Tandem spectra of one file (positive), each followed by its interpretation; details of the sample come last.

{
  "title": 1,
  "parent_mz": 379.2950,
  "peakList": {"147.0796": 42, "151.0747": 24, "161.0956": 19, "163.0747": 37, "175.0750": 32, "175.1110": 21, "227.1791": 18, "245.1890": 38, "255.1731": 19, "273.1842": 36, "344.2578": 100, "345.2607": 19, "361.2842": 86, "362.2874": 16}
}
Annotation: Ion C22H39N2O3+, likely [M+H]+ of C22H38N2O3; structure open. (p = 0.77). Observed at 4.9 min.
Assigned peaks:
- 147.0796 C10H11O+
- 151.0747 C9H11O2+
- 161.0956 C11H13O+
- 163.0747 C10H11O2+
- 175.0750 C11H11O2+
- 175.1110 C12H15O+
- 245.1890 C17H25O+
- 344.2578 C22H34NO2+
- 361.2842 C22H37N2O2+

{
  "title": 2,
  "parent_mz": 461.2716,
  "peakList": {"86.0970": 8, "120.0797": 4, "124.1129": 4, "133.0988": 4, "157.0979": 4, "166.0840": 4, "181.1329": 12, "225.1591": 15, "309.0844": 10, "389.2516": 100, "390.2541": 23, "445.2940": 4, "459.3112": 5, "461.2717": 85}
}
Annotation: Ion C21H42NaO9+, likely [M+Na]+ of C21H42O9; structure open. This scan alone may not settle the call. (p = 0.72). Observed at 4.8 min.
Candidates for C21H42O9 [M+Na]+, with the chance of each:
- CC(O)COC(C)COC(C)COC(C)COC(C)COC(C)COCCC(=O)O 0.17
- CC(O)COC(C)COC(C)COC(C)COC(C)COC(C)COC(C)C(=O)O (in silico) 0.08
- none of these 0.75

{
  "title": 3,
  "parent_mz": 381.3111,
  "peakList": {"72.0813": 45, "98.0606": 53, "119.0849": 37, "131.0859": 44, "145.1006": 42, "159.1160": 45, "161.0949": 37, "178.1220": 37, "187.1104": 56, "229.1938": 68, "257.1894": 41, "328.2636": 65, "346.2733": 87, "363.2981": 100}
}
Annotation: Best ion formula, uncertain: C22H41N2O3+. (p = 0.69). Observed at 4.6 min.
Assigned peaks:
- 72.0813 C4H10N+
- 98.0606 C5H8NO+
- 119.0849 C9H11+
- 131.0859 C10H11+
- 145.1006 C11H13+
- 159.1160 C12H15+
- 161.0949 C11H13O+
- 178.1220 C11H16NO+
- 187.1104 C13H15O+
- 328.2636 C22H34NO+
- 346.2733 C22H36NO2+
- 363.2981 C22H39N2O2+

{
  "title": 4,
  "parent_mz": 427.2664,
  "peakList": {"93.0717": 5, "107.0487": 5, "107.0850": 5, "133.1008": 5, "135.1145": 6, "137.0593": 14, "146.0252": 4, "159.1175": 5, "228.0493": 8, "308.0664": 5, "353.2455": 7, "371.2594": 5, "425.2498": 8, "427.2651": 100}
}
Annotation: By mass alone: 133.1008 C10H13+, 107.0850 C8H11+. Observed at 4.8 min.

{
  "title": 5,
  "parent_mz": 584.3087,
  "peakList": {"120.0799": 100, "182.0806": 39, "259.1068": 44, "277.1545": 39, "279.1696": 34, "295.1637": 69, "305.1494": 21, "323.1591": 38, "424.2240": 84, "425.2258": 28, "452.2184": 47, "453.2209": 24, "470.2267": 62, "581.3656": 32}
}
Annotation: Formula candidates: C35H42N3O5+, score 0.10. Observed at 4.5 min.

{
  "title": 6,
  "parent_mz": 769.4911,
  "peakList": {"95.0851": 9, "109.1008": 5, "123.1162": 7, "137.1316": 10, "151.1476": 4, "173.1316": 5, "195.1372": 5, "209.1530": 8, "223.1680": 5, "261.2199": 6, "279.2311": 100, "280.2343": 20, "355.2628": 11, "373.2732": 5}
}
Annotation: By mass alone: 123.1162 C9H15+, 109.1008 C8H13+, 95.0851 C7H11+. Observed at 5.1 min.

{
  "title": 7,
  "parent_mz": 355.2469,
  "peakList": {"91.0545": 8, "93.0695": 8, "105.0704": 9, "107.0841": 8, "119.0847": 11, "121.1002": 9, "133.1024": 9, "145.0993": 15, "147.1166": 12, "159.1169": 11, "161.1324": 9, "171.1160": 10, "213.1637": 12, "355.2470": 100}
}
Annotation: The ion is C20H35O5+. This scan alone may not settle the call. (p = 0.96). Observed at 4.8 min.
Assigned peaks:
- 91.0545 C7H7+
- 93.0695 C7H9+
- 105.0704 C8H9+
- 107.0841 C8H11+
- 119.0847 C9H11+
- 121.1002 C9H13+
- 145.0993 C11H13+
- 147.1166 C11H15+
- 159.1169 C12H15+
- 161.1324 C12H17+
- 171.1160 C13H15+
- 355.2470 C20H35O5+ precursor

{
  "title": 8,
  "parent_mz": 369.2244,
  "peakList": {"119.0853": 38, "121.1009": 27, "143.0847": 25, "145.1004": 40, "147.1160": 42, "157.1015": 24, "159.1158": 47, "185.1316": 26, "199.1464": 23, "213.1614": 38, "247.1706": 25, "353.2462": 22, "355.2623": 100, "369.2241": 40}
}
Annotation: Best ion formula, uncertain: C20H33O6+. This ion alone may not settle the call. (p = 0.82). Observed at 4.7 min.
Assigned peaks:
- 119.0853 C9H11+
- 121.1009 C9H13+
- 143.0847 C11H11+
- 145.1004 C11H13+
- 147.1160 C11H15+
- 157.1015 C12H13+
- 159.1158 C12H15+
- 185.1316 C14H17+
- 199.1464 C15H19+
- 369.2241 C20H33O6+ precursor

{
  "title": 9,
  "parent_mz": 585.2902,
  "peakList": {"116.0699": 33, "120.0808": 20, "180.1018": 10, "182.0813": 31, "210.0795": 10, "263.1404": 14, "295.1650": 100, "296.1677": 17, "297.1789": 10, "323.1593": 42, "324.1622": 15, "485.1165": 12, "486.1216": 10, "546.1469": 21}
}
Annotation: Ion C30H41N4O8+, likely [M+H]+ of C30H40N4O8; structure open. This scan alone may not settle the call. (p = 0.71). Observed at 4.6 min.
Assigned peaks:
- 116.0699 C5H10NO2+
- 120.0808 C8H10N+
- 180.1018 C10H14NO2+
- 182.0813 C9H12NO3+
- 295.1650 C15H23N2O4+
- 297.1789 C15H25N2O4+
- 323.1593 C16H23N2O5+

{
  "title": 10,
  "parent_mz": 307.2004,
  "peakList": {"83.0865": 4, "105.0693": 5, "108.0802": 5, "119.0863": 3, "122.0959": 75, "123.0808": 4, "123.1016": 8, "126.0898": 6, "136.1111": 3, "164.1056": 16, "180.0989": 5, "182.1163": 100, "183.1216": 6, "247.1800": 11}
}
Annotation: Best ion formula, uncertain: C17H27N2O3+. (p = 0.51). Observed at 4.5 min.
Assigned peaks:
- 83.0865 C6H11+
- 105.0693 C8H9+
- 108.0802 C7H10N+
- 122.0959 C8H12N+
- 126.0898 C7H12NO+
- 164.1056 C10H14NO+
- 182.1163 C10H16NO2+
- 247.1800 C15H23N2O+

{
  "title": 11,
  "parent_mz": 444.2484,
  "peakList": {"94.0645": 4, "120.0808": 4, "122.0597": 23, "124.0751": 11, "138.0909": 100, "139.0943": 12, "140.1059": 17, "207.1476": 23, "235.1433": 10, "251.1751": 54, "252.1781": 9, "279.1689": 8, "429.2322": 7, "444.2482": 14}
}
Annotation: Formula candidates: C24H34N3O5+, score 0.21. Observed at 5.1 min.

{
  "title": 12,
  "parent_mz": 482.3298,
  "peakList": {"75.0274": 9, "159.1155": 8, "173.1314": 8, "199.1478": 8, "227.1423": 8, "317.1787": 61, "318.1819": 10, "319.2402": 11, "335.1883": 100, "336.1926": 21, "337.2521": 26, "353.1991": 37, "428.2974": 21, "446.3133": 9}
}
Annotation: Ion C27H48NO4S+, likely [M+H]+ of C27H47NO4S; structure open. Class: Steroids and steroid derivatives. (p = 0.85). Observed at 5.2 min.
Candidates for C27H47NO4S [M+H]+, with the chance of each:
- CSCCNC(=O)CCC(C)C1CCC2C3C(O)C(O)C4CC(O)CCC4(C)C3CCC12C 0.47
- CSCCNC(=O)CCC(C)C1CCC2C3C(O)CC4CC(O)CCC4(C)C3CC(O)C12C 0.20
- none of these 0.33
Assigned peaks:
- 75.0274 C3H7S+
- 159.1155 C12H15+
- 173.1314 C13H17+
- 199.1478 C15H19+
- 227.1423 C16H19O+
- 317.1787 C16H29O4S+
- 319.2402 C24H31+
- 428.2974 C27H42NOS+

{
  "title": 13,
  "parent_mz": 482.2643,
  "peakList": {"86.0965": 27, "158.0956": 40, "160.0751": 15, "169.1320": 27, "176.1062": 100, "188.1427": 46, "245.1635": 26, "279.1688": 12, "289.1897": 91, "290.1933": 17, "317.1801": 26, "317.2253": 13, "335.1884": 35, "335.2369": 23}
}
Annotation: By mass alone: 158.0956 C11H12N+, 86.0965 C5H12N+. Often a marker: 86.0965 (leucine or isoleucine immonium); isomers are possible. Observed at 5.2 min.

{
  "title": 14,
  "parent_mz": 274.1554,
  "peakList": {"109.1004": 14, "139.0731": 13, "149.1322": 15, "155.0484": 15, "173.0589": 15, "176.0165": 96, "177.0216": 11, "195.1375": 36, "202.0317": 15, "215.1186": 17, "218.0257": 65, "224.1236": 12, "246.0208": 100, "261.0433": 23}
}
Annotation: By mass alone: 149.1322 C11H17+. Observed at 5.1 min.

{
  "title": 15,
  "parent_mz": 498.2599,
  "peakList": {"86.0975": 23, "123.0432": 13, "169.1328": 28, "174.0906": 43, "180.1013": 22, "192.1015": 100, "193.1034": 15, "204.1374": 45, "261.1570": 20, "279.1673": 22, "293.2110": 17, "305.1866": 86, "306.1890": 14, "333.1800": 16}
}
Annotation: By mass alone: 86.0975 C5H12N+. Often a marker: 86.0975 (leucine or isoleucine immonium); isomers are possible. Observed at 4.6 min.

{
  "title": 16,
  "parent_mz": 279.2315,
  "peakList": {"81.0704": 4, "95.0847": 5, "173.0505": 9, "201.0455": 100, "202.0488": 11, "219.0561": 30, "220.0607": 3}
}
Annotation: The ion is C18H31O2+. This scan alone may not settle the call. Much of the strong signal is not assigned to this ion. Observed at 5.2 min.

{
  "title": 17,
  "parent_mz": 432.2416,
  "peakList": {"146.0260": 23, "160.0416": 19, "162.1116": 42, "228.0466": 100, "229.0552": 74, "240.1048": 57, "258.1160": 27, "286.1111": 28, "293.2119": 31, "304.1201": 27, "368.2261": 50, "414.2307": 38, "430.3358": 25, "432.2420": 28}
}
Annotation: Ion C21H38NO6S+, likely [M+H]+ of C21H37NO6S; structure open. (p = 0.72). Observed at 4.5 min.
Assigned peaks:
- 146.0260 C5H8NO2S+
- 160.0416 C6H10NO2S+
- 162.1116 C7H16NO3+
- 228.0466 C13H10NOS+
- 240.1048 C12H18NO2S+
- 258.1160 C12H20NO3S+
- 286.1111 C13H20NO4S+
- 304.1201 C13H22NO5S+
- 368.2261 C20H34NO3S+
- 414.2307 C21H36NO5S+
- 432.2420 C21H38NO6S+ precursor

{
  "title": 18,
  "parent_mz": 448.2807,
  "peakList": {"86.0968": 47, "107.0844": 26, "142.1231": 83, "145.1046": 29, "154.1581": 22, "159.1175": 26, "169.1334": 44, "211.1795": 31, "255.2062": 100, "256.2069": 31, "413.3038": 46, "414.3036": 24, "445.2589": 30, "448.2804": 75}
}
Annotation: By mass alone: 154.1581 C10H20N+, 142.1231 C8H16NO+, 86.0968 C5H12N+. Often a marker: 86.0968 (leucine or isoleucine immonium); isomers are possible. Observed at 4.8 min.

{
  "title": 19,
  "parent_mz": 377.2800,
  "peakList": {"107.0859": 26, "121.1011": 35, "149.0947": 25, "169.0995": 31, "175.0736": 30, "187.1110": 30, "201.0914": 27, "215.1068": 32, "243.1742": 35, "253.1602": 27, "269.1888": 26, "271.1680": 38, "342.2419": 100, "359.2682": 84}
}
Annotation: Best ion formula, uncertain: C22H37N2O3+. (p = 0.75). Observed at 4.7 min.
Assigned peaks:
- 107.0859 C8H11+
- 121.1011 C9H13+
- 149.0947 C10H13O+
- 169.0995 C13H13+
- 175.0736 C11H11O2+
- 187.1110 C13H15O+
- 201.0914 C13H13O2+
- 243.1742 C17H23O+
- 269.1888 C19H25O+
- 342.2419 C22H32NO2+
- 359.2682 C22H35N2O2+

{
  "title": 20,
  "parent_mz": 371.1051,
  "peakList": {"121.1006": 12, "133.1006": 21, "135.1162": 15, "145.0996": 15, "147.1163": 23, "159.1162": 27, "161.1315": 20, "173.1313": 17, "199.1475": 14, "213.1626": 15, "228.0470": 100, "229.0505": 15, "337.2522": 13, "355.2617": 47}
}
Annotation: Best ion formula, uncertain: C19H19N2O4S+. (p = 0.65). Observed at 4.9 min.
Assigned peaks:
- 121.1006 C9H13+
- 133.1006 C10H13+
- 145.0996 C11H13+
- 147.1163 C11H15+
- 159.1162 C12H15+
- 228.0470 C13H10NOS+

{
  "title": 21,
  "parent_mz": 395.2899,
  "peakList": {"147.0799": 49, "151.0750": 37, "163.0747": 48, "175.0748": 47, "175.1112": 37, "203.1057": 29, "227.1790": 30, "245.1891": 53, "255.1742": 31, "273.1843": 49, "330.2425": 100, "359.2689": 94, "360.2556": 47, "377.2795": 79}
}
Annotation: Ion C22H39N2O4+, likely [M+H]+ of C22H38N2O4; structure open. This scan alone may not settle the call. (p = 0.75). Observed at 4.9 min.
Assigned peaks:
- 147.0799 C10H11O+
- 151.0750 C9H11O2+
- 163.0747 C10H11O2+
- 175.0748 C11H11O2+
- 175.1112 C12H15O+
- 203.1057 C13H15O2+
- 245.1891 C17H25O+
- 330.2425 C21H32NO2+
- 359.2689 C22H35N2O2+
- 377.2795 C22H37N2O3+

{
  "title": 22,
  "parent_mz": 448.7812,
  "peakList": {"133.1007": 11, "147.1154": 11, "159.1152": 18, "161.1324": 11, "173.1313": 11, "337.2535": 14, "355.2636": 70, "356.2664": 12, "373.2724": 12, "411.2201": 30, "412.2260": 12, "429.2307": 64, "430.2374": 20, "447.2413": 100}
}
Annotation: By mass alone: 161.1324 C12H17+, 133.1007 C10H13+. Observed at 5.0 min.

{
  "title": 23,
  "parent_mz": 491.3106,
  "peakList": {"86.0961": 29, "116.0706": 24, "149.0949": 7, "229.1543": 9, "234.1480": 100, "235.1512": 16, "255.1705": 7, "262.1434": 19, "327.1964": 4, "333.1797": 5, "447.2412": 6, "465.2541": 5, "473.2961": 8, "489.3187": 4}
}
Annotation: Best ion formula, uncertain: C27H43N2O6+. (p = 0.69). Observed at 5.0 min.
Assigned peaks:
- 86.0961 C5H12N+
- 116.0706 C5H10NO2+
- 149.0949 C10H13O+
- 229.1543 C11H21N2O3+
- 234.1480 C14H20NO2+
- 255.1705 C13H23N2O3+
- 262.1434 C15H20NO3+
- 333.1797 C18H25N2O4+
- 473.2961 C27H41N2O5+

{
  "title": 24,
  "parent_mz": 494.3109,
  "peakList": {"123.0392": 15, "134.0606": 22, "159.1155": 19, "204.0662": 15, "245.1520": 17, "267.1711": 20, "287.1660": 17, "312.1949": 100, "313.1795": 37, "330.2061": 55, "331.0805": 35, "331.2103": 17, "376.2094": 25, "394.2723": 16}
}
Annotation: The ion is C27H44NO7+. This scan alone may not settle the call. Observed at 4.7 min.

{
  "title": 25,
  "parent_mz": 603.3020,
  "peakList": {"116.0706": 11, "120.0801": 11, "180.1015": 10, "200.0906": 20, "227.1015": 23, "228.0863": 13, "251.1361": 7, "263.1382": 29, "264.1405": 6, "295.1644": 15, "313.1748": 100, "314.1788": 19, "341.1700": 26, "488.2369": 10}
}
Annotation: Best ion formula, uncertain: C30H43N4O9+. (p = 0.53). Observed at 4.5 min.
Assigned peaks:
- 116.0706 C5H10NO2+
- 120.0801 C8H10N+
- 180.1015 C10H14NO2+
- 200.0906 C9H14NO4+
- 227.1015 C10H15N2O4+
- 228.0863 C10H14NO5+
- 263.1382 C14H19N2O3+
- 295.1644 C15H23N2O4+
- 313.1748 C15H25N2O5+
- 341.1700 C16H25N2O6+
- 488.2369 C25H34N3O7+

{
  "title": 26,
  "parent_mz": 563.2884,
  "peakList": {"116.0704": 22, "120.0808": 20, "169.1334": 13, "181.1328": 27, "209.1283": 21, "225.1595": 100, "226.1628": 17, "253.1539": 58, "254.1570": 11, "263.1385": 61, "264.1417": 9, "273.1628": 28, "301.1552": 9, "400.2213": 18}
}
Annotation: Best ion formula, uncertain: C28H43N4O6S+. (p = 0.53). Observed at 4.6 min.
Assigned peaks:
- 116.0704 C5H10NO2+
- 120.0808 C8H10N+
- 169.1334 C9H17N2O+
- 181.1328 C10H17N2O+
- 209.1283 C11H17N2O2+
- 225.1595 C12H21N2O2+
- 253.1539 C13H21N2O3+
- 263.1385 C14H19N2O3+

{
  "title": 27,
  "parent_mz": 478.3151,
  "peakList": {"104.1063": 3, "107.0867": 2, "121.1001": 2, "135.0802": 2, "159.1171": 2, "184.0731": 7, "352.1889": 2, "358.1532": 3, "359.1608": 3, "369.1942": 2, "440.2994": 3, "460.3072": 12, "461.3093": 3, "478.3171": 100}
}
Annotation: Losses from the precursor: H2O to 460.3072. By mass alone: 159.1171 C12H15+, 104.1063 C5H14NO+. Often a marker: 104.1063 (choline); isomers are possible. Observed at 4.6 min.

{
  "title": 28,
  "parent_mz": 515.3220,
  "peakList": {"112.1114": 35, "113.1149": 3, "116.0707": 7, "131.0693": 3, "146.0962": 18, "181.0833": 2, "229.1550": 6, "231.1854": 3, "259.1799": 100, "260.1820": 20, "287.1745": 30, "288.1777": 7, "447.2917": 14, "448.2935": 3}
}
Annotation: Ion C28H43N4O5+, likely [M+H]+ of C28H42N4O5; structure open. Class: Carboxylic acids and derivatives. (p = 0.84). Observed at 5.1 min.
Assigned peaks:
- 112.1114 C7H14N+
- 116.0707 C5H10NO2+
- 146.0962 C10H12N+
- 229.1550 C11H21N2O3+
- 259.1799 C16H23N2O+
- 287.1745 C17H23N2O2+
- 447.2917 C24H39N4O4+

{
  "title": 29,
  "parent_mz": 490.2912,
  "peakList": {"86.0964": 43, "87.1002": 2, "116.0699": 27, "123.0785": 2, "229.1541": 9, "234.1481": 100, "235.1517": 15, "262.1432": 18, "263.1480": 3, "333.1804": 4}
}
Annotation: By mass alone: 116.0699 C5H10NO2+, 86.0964 C5H12N+. Often a marker: 86.0964 (leucine or isoleucine immonium); isomers are possible. Formula candidates: C22H46NNaO7P+, score 0.23. Observed at 5.0 min.

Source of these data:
Source: Mus musculus
MS platform: maXis
Preparation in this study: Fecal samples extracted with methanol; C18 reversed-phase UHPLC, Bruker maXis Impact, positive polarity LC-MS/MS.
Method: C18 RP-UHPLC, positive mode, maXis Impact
Material: feces
Extract: methanol
Dataset: SEED Mouse Fecal
